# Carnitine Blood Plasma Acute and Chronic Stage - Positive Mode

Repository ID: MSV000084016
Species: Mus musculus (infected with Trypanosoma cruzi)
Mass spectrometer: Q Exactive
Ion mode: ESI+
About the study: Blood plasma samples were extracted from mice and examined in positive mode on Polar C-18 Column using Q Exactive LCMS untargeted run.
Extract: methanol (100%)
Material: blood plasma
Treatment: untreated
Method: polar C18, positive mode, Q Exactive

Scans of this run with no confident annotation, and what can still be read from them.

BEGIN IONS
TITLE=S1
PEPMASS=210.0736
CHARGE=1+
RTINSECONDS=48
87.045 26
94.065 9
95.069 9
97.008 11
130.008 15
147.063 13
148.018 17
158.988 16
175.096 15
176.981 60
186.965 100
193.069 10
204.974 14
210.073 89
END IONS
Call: Fragments with one fitting formula: 94.065 C6H8N+, 87.045 C4H7O2+. Formula: undetermined. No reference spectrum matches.

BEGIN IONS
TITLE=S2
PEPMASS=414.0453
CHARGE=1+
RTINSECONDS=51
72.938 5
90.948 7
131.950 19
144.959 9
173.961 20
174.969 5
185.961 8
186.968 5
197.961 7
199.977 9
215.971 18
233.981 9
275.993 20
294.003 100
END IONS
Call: Likely inorganic or metal-containing ion. Confidence 0.80.

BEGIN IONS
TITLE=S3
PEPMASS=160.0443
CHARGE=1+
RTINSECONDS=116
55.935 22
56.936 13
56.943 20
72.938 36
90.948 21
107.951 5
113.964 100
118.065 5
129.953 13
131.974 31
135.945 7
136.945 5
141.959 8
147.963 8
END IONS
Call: Likely inorganic or metal-containing ion. Confidence 0.80.

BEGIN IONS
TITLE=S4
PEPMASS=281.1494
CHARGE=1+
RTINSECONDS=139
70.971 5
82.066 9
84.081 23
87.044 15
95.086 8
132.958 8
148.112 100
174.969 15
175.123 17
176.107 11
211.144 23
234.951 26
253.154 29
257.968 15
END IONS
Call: Fragments with one fitting formula: 148.112 C10H14N+, 95.086 C7H11+, 87.044 C4H7O2+, 84.081 C5H10N+, 82.066 C5H8N+. Tentative formulas, best first: C14H21N2O4+, score 0.13. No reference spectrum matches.

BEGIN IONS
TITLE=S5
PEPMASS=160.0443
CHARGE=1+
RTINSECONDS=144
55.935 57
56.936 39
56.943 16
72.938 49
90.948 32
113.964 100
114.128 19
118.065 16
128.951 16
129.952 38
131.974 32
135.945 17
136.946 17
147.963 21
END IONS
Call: Likely inorganic or metal-containing ion. Confidence 0.80.

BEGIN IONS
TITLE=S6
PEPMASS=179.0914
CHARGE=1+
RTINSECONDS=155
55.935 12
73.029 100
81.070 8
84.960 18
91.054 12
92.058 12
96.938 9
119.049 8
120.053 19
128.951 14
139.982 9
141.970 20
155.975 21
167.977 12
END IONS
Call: Tentative composition C7H15O5+.

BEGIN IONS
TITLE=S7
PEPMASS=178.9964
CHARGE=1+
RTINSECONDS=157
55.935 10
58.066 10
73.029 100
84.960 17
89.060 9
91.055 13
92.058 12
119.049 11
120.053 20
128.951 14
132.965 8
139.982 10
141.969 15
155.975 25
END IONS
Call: Formula: undetermined. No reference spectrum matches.

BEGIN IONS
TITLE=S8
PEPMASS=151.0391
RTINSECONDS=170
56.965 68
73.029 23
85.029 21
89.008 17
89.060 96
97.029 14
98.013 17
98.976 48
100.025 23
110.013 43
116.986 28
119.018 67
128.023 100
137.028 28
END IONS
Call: Fragments with one fitting formula: 97.029 C5H5O2+, 89.060 C4H9O2+, 85.029 C4H5O2+, 73.029 C3H5O2+. Formula: undetermined. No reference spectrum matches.
